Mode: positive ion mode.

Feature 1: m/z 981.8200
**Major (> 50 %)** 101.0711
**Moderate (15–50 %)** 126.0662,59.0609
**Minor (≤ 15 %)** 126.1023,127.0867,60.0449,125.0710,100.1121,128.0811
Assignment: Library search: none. No formula scored well. Fragments with one fitting formula: 126.1023 C6H12N3+, 101.0711 C4H9N2O+, 60.0449 C2H6NO+, 59.0609 C2H7N2+. Elutes at 7.6 min.

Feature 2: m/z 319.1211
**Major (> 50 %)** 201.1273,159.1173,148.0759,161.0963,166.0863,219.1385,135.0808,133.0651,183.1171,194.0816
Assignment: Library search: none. Tentative formulas, best first: C17H20ClN2O2+ (score 0.75, explains 100%). If right, neutral C17H19ClN2O2, [M+H]+. Assuming C17H20ClN2O2+: main product ions: 219.1385 C14H19O2+, 201.1273 C14H17O+, 183.1171 C14H15+, 166.0863 C9H12NO2+, 161.0963 C11H13O+, 159.1173 C12H15+, 148.0759 C9H10NO+, 135.0808 C9H11O+, 133.0651 C9H9O+. Elutes at 2.7 min.

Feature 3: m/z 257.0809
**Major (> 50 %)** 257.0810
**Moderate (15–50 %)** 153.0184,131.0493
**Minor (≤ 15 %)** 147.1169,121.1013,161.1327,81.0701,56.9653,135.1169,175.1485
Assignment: [M+H]+ of C15H12O4; probably Pinocembrin, O=C1CC(c2ccccc2)Oc2cc(O)cc(O)c21 or a near isomer. Elutes at 4.4 min.

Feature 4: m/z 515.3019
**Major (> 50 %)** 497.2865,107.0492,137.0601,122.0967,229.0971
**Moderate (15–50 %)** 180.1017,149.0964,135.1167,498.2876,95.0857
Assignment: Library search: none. No formula scored well. Fragments with one fitting formula: 135.1167 C10H15+, 122.0967 C8H12N+, 95.0857 C7H11+. Elutes at 4.0 min.

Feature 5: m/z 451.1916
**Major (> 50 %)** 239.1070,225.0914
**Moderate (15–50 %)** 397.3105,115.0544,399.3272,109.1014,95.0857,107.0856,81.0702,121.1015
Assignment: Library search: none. No formula scored well. Fragments with one fitting formula: 121.1015 C9H13+, 115.0544 C9H7+, 109.1014 C8H13+, 107.0856 C8H11+, 95.0857 C7H11+, 81.0702 C6H9+. Elutes at 5.1 min.

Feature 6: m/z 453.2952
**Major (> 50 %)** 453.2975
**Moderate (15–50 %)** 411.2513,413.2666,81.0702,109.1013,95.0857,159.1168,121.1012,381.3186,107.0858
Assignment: Best ion formula, uncertain: C27H42NaO4+. This ion alone may not settle the call. Elutes at 4.6 min.
Assigned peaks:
- 81.0702 C6H9+
- 95.0857 C7H11+
- 107.0858 C8H11+
- 109.1013 C8H13+
- 121.1012 C9H13+
- 159.1168 C12H15+
- 411.2513 C24H36NaO4+ loss of C3H6
- 453.2975 C27H42NaO4+ (precursor)

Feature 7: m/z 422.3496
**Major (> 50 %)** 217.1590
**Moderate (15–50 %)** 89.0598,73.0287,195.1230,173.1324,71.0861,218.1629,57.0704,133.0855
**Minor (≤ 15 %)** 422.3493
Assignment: Best ion formula, uncertain: C30H45O+. What was isolated is the M+1 isotope of that ion. Elutes at 6.2 min.

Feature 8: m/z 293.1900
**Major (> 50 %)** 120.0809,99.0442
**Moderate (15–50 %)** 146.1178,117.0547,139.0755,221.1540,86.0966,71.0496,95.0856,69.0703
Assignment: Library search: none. No formula scored well. Fragments with one fitting formula: 117.0547 C5H9O3+, 95.0856 C7H11+, 86.0966 C5H12N+, 71.0496 C4H7O+, 69.0703 C5H9+. Possible markers: 86.0966 (leucine or isoleucine immonium). Elutes at 2.9 min.

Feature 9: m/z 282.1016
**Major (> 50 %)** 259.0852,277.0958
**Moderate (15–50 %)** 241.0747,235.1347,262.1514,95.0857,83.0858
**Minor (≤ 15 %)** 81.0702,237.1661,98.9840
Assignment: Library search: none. No formula scored well. Fragments with one fitting formula: 95.0857 C7H11+, 83.0858 C6H11+, 81.0702 C6H9+. Elutes at 3.2 min.

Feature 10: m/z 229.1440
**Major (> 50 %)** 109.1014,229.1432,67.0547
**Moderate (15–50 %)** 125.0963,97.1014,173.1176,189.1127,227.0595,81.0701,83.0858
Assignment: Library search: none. No formula scored well. Mass differences fit C5H8O4 to 97.1014, C6H10O4 to 83.0858. Fragments with one fitting formula: 109.1014 C8H13+, 97.1014 C7H13+, 83.0858 C6H11+, 81.0701 C6H9+, 67.0547 C5H7+. Elutes at 2.7 min.

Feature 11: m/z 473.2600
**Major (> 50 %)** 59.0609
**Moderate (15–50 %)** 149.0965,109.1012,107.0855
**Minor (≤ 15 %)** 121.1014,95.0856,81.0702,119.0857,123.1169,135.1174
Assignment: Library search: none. No formula scored well. Fragments with one fitting formula: 135.1174 C10H15+, 123.1169 C9H15+, 121.1014 C9H13+, 119.0857 C9H11+, 109.1012 C8H13+, 107.0855 C8H11+, 95.0856 C7H11+, 81.0702 C6H9+, 59.0609 C2H7N2+. Elutes at 4.9 min.

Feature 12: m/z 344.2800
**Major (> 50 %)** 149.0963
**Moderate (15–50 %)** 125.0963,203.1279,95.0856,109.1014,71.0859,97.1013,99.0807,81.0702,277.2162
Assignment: C19H38NO4+; most likely C19H34O4 as [M+NH4]+. No structure assigned. Elutes at 5.2 min.
Assigned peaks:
- 71.0859 C5H11+
- 81.0702 C6H9+
- 95.0856 C7H11+
- 97.1013 C7H13+
- 99.0807 C6H11O+
- 109.1014 C8H13+
- 125.0963 C8H13O+
- 149.0963 C10H13O+ loss of C9H25NO3
- 203.1279 C10H19O4+ loss of C9H19N
- 277.2162 C18H29O2+ loss of CH9NO2

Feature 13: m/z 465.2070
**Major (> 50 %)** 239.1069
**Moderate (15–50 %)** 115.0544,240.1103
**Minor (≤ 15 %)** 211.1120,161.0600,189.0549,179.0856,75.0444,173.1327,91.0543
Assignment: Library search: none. Tentative formulas, best first: C31H29O4+ (score 0.39, explains 93%); C19H33N2O11+ (score 0.20, explains 100%). Fragments with one fitting formula: 173.1327 C13H17+, 115.0544 C9H7+, 91.0543 C7H7+, 75.0444 C3H7O2+. Elutes at 5.2 min.

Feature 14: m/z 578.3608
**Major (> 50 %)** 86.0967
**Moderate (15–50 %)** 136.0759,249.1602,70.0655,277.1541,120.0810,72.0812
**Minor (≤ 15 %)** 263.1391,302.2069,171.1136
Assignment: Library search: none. No formula scored well. Fragments with one fitting formula: 120.0810 C8H10N+, 86.0967 C5H12N+, 72.0812 C4H10N+, 70.0655 C4H8N+. Possible markers: 120.0810 (phenylalanine immonium), 86.0967 (leucine or isoleucine immonium), 70.0655 (proline immonium). Elutes at 3.0 min.

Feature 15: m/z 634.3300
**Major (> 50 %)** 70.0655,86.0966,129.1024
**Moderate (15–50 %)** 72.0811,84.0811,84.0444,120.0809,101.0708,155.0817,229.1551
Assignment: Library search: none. No formula scored well. Fragments with one fitting formula: 120.0809 C8H10N+, 101.0708 C4H9N2O+, 86.0966 C5H12N+, 84.0811 C5H10N+, 84.0444 C4H6NO+, 72.0811 C4H10N+, 70.0655 C4H8N+. Possible markers: 120.0809 (phenylalanine immonium), 86.0966 (leucine or isoleucine immonium), 84.0811 (lysine or pipecolate immonium). Elutes at 2.4 min.

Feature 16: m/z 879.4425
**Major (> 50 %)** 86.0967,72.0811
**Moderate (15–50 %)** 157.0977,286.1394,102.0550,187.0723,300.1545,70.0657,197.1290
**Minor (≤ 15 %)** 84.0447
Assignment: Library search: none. No formula scored well. Fragments with one fitting formula: 102.0550 C4H8NO2+, 86.0967 C5H12N+, 84.0447 C4H6NO+, 72.0811 C4H10N+, 70.0657 C4H8N+. Possible markers: 86.0967 (leucine or isoleucine immonium), 70.0657 (proline immonium). Elutes at 2.7 min.

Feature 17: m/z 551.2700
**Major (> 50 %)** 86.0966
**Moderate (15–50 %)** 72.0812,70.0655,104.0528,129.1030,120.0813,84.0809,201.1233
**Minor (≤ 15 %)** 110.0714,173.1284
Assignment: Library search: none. No formula scored well. Fragments with one fitting formula: 129.1030 C6H13N2O+, 120.0813 C8H10N+, 86.0966 C5H12N+, 84.0809 C5H10N+, 72.0812 C4H10N+, 70.0655 C4H8N+. Possible markers: 120.0813 (phenylalanine immonium), 86.0966 (leucine or isoleucine immonium), 84.0809 (lysine or pipecolate immonium). Elutes at 2.4 min.

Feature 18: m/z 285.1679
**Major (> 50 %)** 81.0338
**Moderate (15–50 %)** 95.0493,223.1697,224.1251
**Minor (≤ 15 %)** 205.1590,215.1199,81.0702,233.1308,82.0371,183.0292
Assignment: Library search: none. No formula scored well. Fragments with one fitting formula: 81.0702 C6H9+. Elutes at 3.7 min.

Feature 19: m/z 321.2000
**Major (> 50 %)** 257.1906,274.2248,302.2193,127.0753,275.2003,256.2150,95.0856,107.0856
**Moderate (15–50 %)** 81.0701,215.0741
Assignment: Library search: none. No formula scored well. Fragments with one fitting formula: 107.0856 C8H11+, 95.0856 C7H11+, 81.0701 C6H9+. Elutes at 4.1 min.

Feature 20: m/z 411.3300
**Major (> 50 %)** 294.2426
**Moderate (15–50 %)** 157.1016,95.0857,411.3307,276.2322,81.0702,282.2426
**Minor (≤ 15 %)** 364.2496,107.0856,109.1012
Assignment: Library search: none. No formula scored well. Fragments with one fitting formula: 157.1016 C12H13+, 109.1012 C8H13+, 107.0856 C8H11+, 95.0857 C7H11+, 81.0702 C6H9+. Elutes at 4.1 min.

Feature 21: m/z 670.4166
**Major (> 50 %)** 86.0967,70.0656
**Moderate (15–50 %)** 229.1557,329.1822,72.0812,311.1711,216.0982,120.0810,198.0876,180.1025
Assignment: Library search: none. No formula scored well. Fragments with one fitting formula: 120.0810 C8H10N+, 86.0967 C5H12N+, 72.0812 C4H10N+, 70.0656 C4H8N+. Possible markers: 120.0810 (phenylalanine immonium), 86.0967 (leucine or isoleucine immonium), 70.0656 (proline immonium). Elutes at 3.0 min.

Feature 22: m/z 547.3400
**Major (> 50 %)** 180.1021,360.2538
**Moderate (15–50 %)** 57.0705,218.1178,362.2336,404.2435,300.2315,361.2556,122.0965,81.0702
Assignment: Best ion formula, uncertain: C30H47N2O7+. Elutes at 4.7 min.
Assigned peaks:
- 57.0705 C4H9+
- 81.0702 C6H9+
- 122.0965 C8H12N+
- 180.1021 C10H14NO2+
- 218.1178 C13H16NO2+
- 300.2315 C20H30NO+
- 360.2538 C22H34NO3+ loss of C8H13NO4
- 362.2336 C21H32NO4+ loss of C9H15NO3
- 404.2435 C23H34NO5+ loss of C7H13NO2

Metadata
Sample origin: Rattus norvegicus
Mass spectrometer: Q Exactive
Material: feces
Data set: ONR RatStudy
MassIVE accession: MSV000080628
